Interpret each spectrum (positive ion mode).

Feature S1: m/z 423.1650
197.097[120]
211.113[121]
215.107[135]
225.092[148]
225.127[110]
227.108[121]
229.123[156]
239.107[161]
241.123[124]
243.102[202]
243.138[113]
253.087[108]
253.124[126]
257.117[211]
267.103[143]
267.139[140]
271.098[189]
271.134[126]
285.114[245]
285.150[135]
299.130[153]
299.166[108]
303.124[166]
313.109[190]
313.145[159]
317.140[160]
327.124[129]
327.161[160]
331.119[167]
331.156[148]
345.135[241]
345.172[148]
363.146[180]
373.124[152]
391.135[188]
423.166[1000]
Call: Ion C21H27O9+, likely [M+H]+ of C21H26O9; structure open. (p = 0.90). RT = 7.2 min.
Assigned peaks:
423.166 C21H27O9+ precursor
345.135 C19H21O6+ (loss of C2H6O3)
331.119 C18H19O6+ (loss of C3H8O3)
327.124 C19H19O5+ (loss of C2H8O4)
313.145 C19H21O4+
313.109 C18H17O5+
299.166 C19H23O3+
285.150 C18H21O3+
271.134 C17H19O3+
267.139 C18H19O2+
257.117 C16H17O3+
253.124 C17H17O2+
243.138 C16H19O2+
243.102 C15H15O3+
241.123 C16H17O2+
239.107 C16H15O2+
229.123 C15H17O2+
227.108 C15H15O2+
225.127 C16H17O+
225.092 C15H13O2+
215.107 C14H15O2+
211.113 C15H15O+
197.097 C14H13O+

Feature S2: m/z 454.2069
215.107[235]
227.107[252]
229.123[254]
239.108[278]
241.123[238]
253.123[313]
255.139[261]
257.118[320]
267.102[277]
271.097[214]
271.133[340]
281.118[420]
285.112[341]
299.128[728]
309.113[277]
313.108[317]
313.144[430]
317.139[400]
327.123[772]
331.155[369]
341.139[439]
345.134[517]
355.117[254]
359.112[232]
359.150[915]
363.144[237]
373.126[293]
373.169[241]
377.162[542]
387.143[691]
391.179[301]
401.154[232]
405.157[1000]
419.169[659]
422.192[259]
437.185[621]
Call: Ion C22H32NO9+, likely [M+NH4]+ of C22H28O9; structure open. RT = 7.2 min

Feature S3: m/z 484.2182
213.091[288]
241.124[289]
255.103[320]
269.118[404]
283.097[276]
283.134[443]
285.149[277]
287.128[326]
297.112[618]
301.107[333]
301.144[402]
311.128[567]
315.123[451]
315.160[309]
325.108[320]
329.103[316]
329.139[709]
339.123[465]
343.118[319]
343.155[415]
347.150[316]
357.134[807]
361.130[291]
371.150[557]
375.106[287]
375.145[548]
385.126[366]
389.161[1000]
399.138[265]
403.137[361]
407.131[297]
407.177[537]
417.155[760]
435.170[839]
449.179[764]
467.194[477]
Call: Ion C23H34NO10+, likely [M+NH4]+ of C23H30O10; structure open. RT = 7.2 min

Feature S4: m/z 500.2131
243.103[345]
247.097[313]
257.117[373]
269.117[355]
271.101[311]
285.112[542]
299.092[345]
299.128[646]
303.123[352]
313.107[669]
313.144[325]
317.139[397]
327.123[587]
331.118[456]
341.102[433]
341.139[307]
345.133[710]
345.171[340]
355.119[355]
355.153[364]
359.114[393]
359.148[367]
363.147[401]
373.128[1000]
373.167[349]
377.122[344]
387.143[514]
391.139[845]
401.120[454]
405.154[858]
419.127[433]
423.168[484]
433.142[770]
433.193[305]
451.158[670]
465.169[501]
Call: Ion formula C23H34NO11+; adduct and structure open. RT = 7.2 min

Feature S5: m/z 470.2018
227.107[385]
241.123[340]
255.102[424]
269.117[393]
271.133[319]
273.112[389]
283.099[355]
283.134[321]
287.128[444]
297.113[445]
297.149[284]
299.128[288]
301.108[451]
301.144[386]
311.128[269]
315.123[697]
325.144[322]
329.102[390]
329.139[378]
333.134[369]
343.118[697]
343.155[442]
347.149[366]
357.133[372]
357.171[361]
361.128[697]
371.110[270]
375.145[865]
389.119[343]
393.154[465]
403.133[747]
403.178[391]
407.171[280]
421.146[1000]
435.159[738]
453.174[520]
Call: Ion C22H32NO10+, likely [M+NH4]+ of C22H28O10; structure open. (p = 0.95). RT = 7.2 min.
Assigned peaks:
407.171 C21H27O8+ (loss of CH5NO2)
393.154 C20H25O8+ (loss of C2H7NO2)
375.145 C20H23O7+ (loss of C2H9NO3)
361.128 C19H21O7+
357.171 C21H25O5+
357.133 C20H21O6+
347.149 C19H23O6+
343.155 C20H23O5+
343.118 C19H19O6+
333.134 C18H21O6+
329.139 C19H21O5+
325.144 C20H21O4+
311.128 C19H19O4+
301.144 C18H21O4+
297.149 C19H21O3+
287.128 C17H19O4+
273.112 C16H17O4+
271.133 C17H19O3+
255.102 C16H15O3+
241.123 C16H17O2+
227.107 C15H15O2+

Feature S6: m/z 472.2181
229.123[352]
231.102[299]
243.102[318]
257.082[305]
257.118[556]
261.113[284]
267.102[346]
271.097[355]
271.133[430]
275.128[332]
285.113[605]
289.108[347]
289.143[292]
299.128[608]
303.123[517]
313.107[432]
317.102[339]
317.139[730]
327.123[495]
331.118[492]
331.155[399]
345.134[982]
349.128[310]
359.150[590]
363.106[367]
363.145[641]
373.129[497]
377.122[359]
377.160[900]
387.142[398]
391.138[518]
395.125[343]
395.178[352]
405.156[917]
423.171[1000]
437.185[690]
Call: Ion formula C22H34NO10+; adduct and structure open. RT = 7.3 min

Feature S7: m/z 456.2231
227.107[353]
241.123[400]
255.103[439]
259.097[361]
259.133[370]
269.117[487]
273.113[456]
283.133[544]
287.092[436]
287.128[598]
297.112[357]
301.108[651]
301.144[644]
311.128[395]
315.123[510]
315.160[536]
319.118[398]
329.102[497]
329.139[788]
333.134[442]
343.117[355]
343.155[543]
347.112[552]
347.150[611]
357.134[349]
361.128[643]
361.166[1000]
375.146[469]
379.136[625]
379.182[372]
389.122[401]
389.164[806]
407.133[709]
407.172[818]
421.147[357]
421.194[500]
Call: Ion C22H34NO9+, likely [M+NH4]+ of C22H30O9; structure open. Some main peaks are unassigned, so the spectrum may be mixed. RT = 7.4 min

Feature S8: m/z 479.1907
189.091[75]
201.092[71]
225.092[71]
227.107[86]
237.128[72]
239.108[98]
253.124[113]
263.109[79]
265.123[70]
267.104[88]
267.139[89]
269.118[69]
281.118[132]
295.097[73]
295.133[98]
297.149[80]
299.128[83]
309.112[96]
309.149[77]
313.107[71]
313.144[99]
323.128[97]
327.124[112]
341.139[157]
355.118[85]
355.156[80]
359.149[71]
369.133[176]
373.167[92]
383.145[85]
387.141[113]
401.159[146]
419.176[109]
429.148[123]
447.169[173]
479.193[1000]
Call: Ion C24H31O10+, likely [M+H]+ of C24H30O10; structure open. (p = 0.71). RT = 7.4 min.
Assigned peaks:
479.193 C24H31O10+ precursor
401.159 C22H25O7+ (loss of C2H6O3)
373.167 C21H25O6+
369.133 C21H21O6+
359.149 C20H23O6+
341.139 C20H21O5+
327.124 C19H19O5+
313.144 C19H21O4+
313.107 C18H17O5+
309.149 C20H21O3+
299.128 C18H19O4+
297.149 C19H21O3+
295.133 C19H19O3+
281.118 C18H17O3+
269.118 C17H17O3+
267.139 C18H19O2+
265.123 C18H17O2+
253.124 C17H17O2+
239.108 C16H15O2+
237.128 C17H17O+
227.107 C15H15O2+
225.092 C15H13O2+
201.092 C13H13O2+
189.091 C12H13O2+

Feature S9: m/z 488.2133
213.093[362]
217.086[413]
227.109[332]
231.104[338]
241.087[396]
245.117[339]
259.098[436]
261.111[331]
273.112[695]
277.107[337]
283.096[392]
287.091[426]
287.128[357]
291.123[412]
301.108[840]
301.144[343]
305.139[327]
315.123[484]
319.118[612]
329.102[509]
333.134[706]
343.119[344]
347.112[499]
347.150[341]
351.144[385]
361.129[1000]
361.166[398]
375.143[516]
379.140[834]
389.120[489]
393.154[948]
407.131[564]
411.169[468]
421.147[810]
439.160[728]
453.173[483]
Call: Best ion formula, uncertain: C22H34NO11+. RT = 7.4 min

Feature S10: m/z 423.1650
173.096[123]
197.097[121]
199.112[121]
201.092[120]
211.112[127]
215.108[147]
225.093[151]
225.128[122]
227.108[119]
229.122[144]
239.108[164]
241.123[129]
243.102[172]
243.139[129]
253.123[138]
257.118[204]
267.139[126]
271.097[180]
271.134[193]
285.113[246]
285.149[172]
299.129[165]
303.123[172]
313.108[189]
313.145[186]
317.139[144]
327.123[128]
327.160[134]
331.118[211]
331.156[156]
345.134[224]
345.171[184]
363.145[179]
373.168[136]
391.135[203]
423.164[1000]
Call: Ion C21H27O9+, likely [M+H]+ of C21H26O9; structure open. (p = 0.90). RT = 7.4 min.
Assigned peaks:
423.164 C21H27O9+ precursor
363.145 C19H23O7+ (loss of C2H4O2)
345.171 C20H25O5+ (loss of CH2O4)
345.134 C19H21O6+ (loss of C2H6O3)
331.156 C19H23O5+ (loss of C2H4O4)
331.118 C18H19O6+ (loss of C3H8O3)
327.160 C20H23O4+ (loss of CH4O5)
327.123 C19H19O5+ (loss of C2H8O4)
317.139 C18H21O5+
313.145 C19H21O4+
313.108 C18H17O5+
303.123 C17H19O5+
299.129 C18H19O4+
285.149 C18H21O3+
285.113 C17H17O4+
271.134 C17H19O3+
271.097 C16H15O4+
267.139 C18H19O2+
257.118 C16H17O3+
253.123 C17H17O2+
243.139 C16H19O2+
243.102 C15H15O3+
241.123 C16H17O2+
239.108 C16H15O2+
229.122 C15H17O2+
227.108 C15H15O2+
225.128 C16H17O+
215.108 C14H15O2+
211.112 C15H15O+
201.092 C13H13O2+
199.112 C14H15O+
197.097 C14H13O+
173.096 C12H13O+

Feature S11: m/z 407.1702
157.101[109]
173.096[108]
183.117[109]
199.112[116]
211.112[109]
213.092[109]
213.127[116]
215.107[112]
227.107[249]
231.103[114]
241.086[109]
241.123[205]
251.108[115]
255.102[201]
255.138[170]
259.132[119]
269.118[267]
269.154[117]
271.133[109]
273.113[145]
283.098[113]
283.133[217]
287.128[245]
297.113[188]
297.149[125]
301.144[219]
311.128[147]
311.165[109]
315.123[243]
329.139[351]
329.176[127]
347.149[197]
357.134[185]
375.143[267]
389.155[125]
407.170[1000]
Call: [M+H]+ of C21H26O8; a weak lead is Ailantinol A, COC(=O)C(C)C1CC(=O)OC2CC3C(C)=CC(=O)C(O)C3(C)C3C(=O)OCC213 or something close to it. (p = 0.50). RT = 7.4 min.
Assigned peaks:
407.170 C21H27O8+ precursor
375.143 C20H23O7+ (loss of CH4O)
357.134 C20H21O6+ (loss of CH6O2)
347.149 C19H23O6+ (loss of C2H4O2)
329.176 C20H25O4+ (loss of CH2O4)
329.139 C19H21O5+ (loss of C2H6O3)
315.123 C18H19O5+ (loss of C3H8O3)
311.165 C20H23O3+ (loss of CH4O5)
311.128 C19H19O4+ (loss of C2H8O4)
301.144 C18H21O4+
297.149 C19H21O3+
297.113 C18H17O4+
287.128 C17H19O4+
283.133 C18H19O3+
273.113 C16H17O4+
271.133 C17H19O3+
269.154 C18H21O2+
269.118 C17H17O3+
259.132 C16H19O3+
255.138 C17H19O2+
255.102 C16H15O3+
241.123 C16H17O2+
241.086 C15H13O3+
227.107 C15H15O2+
215.107 C14H15O2+
213.127 C15H17O+
213.092 C14H13O2+
211.112 C15H15O+
199.112 C14H15O+
183.117 C14H15+
173.096 C12H13O+
157.101 C12H13+

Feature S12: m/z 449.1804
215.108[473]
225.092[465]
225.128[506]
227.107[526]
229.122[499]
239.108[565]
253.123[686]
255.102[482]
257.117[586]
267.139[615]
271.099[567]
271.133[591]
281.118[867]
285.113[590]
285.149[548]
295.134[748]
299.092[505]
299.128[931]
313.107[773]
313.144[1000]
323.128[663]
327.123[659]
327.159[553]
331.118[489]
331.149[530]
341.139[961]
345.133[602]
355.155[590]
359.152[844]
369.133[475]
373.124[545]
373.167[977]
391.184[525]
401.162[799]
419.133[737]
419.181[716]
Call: Best ion formula, uncertain: C23H29O9+. (p = 0.57). RT = 7.4 min.
Assigned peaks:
419.133 C21H23O9+ (loss of C2H6)
369.133 C21H21O6+ (loss of C2H8O3)
355.155 C21H23O5+ (loss of C2H6O4)
345.133 C19H21O6+
341.139 C20H21O5+
331.118 C18H19O6+
327.159 C20H23O4+
327.123 C19H19O5+
323.128 C20H19O4+
313.144 C19H21O4+
313.107 C18H17O5+
299.128 C18H19O4+
299.092 C17H15O5+
295.134 C19H19O3+
285.149 C18H21O3+
285.113 C17H17O4+
281.118 C18H17O3+
271.133 C17H19O3+
267.139 C18H19O2+
257.117 C16H17O3+
255.102 C16H15O3+
253.123 C17H17O2+
229.122 C15H17O2+
227.107 C15H15O2+
225.128 C16H17O+
Chance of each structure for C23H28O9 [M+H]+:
COC(=O)OC1CC(C(=O)OC)C2(C)CCC3C(=O)OC(c4ccoc4)CC3(C)C2C1=O, p=13%
other, p=87%

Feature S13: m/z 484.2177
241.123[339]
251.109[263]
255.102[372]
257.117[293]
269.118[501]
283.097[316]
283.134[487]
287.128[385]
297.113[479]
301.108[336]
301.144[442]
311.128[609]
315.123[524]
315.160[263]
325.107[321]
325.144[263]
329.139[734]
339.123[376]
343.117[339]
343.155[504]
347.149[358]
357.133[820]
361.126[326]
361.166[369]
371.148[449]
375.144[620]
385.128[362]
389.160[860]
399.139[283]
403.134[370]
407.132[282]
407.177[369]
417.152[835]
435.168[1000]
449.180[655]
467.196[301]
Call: Ion C23H34NO10+, likely [M+NH4]+ of C23H30O10; structure open. RT = 7.4 min

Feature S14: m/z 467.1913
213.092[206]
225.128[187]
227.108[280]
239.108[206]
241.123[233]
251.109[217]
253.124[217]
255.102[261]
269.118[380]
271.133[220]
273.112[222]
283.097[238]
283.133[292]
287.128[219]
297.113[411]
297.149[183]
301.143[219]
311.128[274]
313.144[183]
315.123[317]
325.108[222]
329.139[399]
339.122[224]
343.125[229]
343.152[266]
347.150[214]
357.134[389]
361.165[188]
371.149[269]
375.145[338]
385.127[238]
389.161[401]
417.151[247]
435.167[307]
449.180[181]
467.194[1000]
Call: Ion C23H31O10+, likely [M+H]+ of C23H30O10; structure open. (p = 0.88). RT = 7.4 min.
Assigned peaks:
467.194 C23H31O10+ precursor
449.180 C23H29O9+ (loss of H2O)
435.167 C22H27O9+ (loss of CH4O)
389.161 C21H25O7+ (loss of C2H6O3)
375.145 C20H23O7+ (loss of C3H8O3)
371.149 C21H23O6+ (loss of C2H8O4)
361.165 C20H25O6+
357.134 C20H21O6+
347.150 C19H23O6+
339.122 C20H19O5+
329.139 C19H21O5+
315.123 C18H19O5+
313.144 C19H21O4+
301.143 C18H21O4+
297.149 C19H21O3+
287.128 C17H19O4+
283.133 C18H19O3+
273.112 C16H17O4+
271.133 C17H19O3+
269.118 C17H17O3+
255.102 C16H15O3+
241.123 C16H17O2+
227.108 C15H15O2+
225.128 C16H17O+
213.092 C14H13O2+

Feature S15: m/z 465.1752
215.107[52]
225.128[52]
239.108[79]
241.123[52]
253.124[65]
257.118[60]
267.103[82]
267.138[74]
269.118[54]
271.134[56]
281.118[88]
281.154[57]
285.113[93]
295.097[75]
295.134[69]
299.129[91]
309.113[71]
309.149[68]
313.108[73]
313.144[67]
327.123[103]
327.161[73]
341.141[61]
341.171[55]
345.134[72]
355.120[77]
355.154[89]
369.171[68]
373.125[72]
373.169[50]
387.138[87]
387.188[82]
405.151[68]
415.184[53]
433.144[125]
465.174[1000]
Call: Best ion formula, uncertain: C23H29O10+. This scan alone may not settle the call. (p = 0.76). RT = 7.5 min.
Assigned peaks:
465.174 C23H29O10+ precursor
369.171 C22H25O5+ (loss of CH4O5)
355.154 C21H23O5+
345.134 C19H21O6+
327.161 C20H23O4+
327.123 C19H19O5+
313.144 C19H21O4+
313.108 C18H17O5+
309.149 C20H21O3+
299.129 C18H19O4+
295.134 C19H19O3+
285.113 C17H17O4+
281.154 C19H21O2+
281.118 C18H17O3+
271.134 C17H19O3+
269.118 C17H17O3+
267.138 C18H19O2+
257.118 C16H17O3+
241.123 C16H17O2+
225.128 C16H17O+
215.107 C14H15O2+

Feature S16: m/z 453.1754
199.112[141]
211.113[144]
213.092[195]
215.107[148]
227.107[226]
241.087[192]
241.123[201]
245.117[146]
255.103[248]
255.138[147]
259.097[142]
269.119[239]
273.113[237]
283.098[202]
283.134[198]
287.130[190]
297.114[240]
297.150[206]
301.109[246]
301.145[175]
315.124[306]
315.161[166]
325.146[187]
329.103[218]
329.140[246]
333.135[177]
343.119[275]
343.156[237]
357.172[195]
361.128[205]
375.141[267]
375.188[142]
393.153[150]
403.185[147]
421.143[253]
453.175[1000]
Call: Ion C22H29O10+, likely [M+H]+ of C22H28O10; structure open. (p = 0.86). RT = 7.5 min.
Assigned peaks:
453.175 C22H29O10+ precursor
361.128 C19H21O7+ (loss of C3H8O3)
343.119 C19H19O6+
333.135 C18H21O6+
315.124 C18H19O5+
297.150 C19H21O3+
283.134 C18H19O3+
273.113 C16H17O4+
259.097 C15H15O4+
255.138 C17H19O2+
255.103 C16H15O3+
245.117 C15H17O3+
241.123 C16H17O2+
241.087 C15H13O3+
227.107 C15H15O2+
215.107 C14H15O2+
213.092 C14H13O2+
211.113 C15H15O+
199.112 C14H15O+

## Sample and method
Source given for the study: environmental samples
MS platform: Q Exactive
Preparation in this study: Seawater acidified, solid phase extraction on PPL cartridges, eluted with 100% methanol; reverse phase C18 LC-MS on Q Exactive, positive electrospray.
Setting: Station M
Method: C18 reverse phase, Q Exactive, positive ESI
Extract: solid phase extraction (PPL), methanol
Material: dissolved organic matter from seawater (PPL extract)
Title: Lab ETNP 2017 and 2018
Accession: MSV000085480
